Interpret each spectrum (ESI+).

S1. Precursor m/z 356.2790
Strong (> 50 %): 161.096 [C11H13O+] 249.184
Medium (15–50 %): 176.119 [C12H16O+•] 177.091 [C11H13O2+]
Weak (≤ 15 %): 75.026 95.085 109.101 118.078 [C9H10+•] 133.101 [C10H13+] 160.125 175.112 [C12H15O+] 187.112 193.123 249.209 250.190 312.778
[M+NH4]+ of C20H34O4; best candidate, uncertain: 1,4-bis(2-tert-butylperoxypropan-2-yl)benzene, CC(C)(C)OOC(C)(C)c1ccc(C(C)(C)OOC(C)(C)C)cc1. Estimated probability 0.56. Retention time: 10.7 min.
Ranked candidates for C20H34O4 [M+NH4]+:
  1,4-bis(2-tert-butylperoxypropan-2-yl)benzene, CC(C)(C)OOC(C)(C)c1ccc(C(C)(C)OOC(C)(C)C)cc1, p=0.56
  none of these, p=0.44

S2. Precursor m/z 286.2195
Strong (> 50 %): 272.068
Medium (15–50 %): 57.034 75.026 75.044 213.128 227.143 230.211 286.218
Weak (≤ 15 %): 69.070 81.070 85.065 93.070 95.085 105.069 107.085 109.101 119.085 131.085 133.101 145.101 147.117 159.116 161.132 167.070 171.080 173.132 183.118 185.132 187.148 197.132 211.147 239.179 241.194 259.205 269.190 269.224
Fragments with one fitting formula: 109.101 C8H13+, 95.085 C7H11+, 81.070 C6H9+, 75.044 C3H7O2+, 57.034 C3H5O+. No confident formula. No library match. Retention time: 10.7 min.

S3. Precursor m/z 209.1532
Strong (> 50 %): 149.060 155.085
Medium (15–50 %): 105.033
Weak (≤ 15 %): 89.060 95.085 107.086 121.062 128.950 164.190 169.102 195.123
Ion formula probably C13H21O2+. Some main peaks are unassigned, so the spectrum may be mixed. Retention time: 10.7 min.

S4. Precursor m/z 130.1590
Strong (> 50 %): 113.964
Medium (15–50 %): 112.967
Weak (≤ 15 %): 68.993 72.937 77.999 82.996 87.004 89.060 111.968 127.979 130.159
Ion formula probably C8H20N+. Possibly formed in the source. Some main peaks are unassigned, so the spectrum may be mixed. Retention time: 10.7 min.

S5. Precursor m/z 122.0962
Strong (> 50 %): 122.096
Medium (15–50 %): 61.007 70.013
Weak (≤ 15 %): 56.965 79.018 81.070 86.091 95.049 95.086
Ion formula probably C8H12N+. Possibly formed in the source. Retention time: 10.8 min.

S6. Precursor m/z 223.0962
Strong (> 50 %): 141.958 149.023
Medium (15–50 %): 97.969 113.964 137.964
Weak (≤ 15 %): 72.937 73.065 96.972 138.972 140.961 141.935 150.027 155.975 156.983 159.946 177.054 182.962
[M+H]+ of C12H14O4; best candidate, uncertain: Diethyl phthalate, CCOC(=O)c1ccccc1C(=O)OCC. Some main peaks are unassigned, so the spectrum may be mixed. Retention time: 10.8 min.

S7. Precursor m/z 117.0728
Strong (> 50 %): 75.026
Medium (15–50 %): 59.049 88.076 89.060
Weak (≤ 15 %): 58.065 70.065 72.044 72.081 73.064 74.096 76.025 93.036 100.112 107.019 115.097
Neutral losses: C3H6 to 75.026. No confident formula. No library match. Retention time: 10.8 min.

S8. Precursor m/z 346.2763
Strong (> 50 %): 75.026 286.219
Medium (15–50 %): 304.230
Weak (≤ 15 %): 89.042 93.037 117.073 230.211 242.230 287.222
Neutral losses: C3H6 to 304.230. Tentative formulas, best first: C19H40NO2S+ (82% of fragment height). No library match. Retention time: 10.8 min.

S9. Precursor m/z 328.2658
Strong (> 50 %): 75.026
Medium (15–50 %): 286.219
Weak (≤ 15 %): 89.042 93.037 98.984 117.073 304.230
Neutral losses: C3H6 to 286.219. Tentative formulas, best first: C19H38NOS+ (74% of fragment height). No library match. Retention time: 10.8 min.

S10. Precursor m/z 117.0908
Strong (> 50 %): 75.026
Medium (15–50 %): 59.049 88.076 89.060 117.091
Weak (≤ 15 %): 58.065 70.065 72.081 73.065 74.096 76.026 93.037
The ion is C6H13O2+. Another ion of the same compound would help confirm this. Some main peaks are unassigned, so the spectrum may be mixed. Retention time: 10.8 min.

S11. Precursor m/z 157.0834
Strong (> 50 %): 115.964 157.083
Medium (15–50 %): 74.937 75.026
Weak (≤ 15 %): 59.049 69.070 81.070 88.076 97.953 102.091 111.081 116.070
Fragments with one fitting formula: 116.070 C5H10NO2+. No confident formula. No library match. Retention time: 10.9 min.

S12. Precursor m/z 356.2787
Strong (> 50 %): 161.096 [C11H13O+] 249.185
Medium (15–50 %): 176.120 [C12H16O+•] 177.091 [C11H13O2+] 187.111 [C13H15O+]
Weak (≤ 15 %): 109.101 118.078 [C9H10+•] 159.116 [C12H15+] 160.124 175.112 250.189 253.195 315.196
Ion formula probably C20H38NO4+. Estimated probability 0.78. Retention time: 10.9 min.

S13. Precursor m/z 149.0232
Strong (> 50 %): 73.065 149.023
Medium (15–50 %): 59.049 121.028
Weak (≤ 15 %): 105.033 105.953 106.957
The ion is C8H5O3+. This scan alone may not settle the call. Retention time: 10.9 min.

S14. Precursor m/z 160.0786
Strong (> 50 %): 75.026 [C3H7S+] 92.052 [C3H10NS+] 118.032 [C4H8NOS+]
Weak (≤ 15 %): 66.931 67.065 88.925 114.091 [C6H12NO+] 117.070 117.959 119.957 133.064 136.043
Ion formula probably C7H14NOS+. Estimated probability 0.57. Retention time: 10.9 min.

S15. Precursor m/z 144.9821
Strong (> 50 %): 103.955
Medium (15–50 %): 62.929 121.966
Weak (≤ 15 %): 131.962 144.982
Likely inorganic or metal-containing ion. Estimated probability 0.80. Retention time: 10.9 min.

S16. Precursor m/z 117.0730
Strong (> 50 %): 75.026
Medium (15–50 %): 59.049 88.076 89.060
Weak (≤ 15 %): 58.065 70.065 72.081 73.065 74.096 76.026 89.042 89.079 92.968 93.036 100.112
Neutral losses: C3H6 to 75.026. No confident formula. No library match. Retention time: 11.0 min.

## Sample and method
Listed for the study as a whole: Aspergillaceae sp., Meruliaceae sp.
MS platform: Q Exactive Plus
Study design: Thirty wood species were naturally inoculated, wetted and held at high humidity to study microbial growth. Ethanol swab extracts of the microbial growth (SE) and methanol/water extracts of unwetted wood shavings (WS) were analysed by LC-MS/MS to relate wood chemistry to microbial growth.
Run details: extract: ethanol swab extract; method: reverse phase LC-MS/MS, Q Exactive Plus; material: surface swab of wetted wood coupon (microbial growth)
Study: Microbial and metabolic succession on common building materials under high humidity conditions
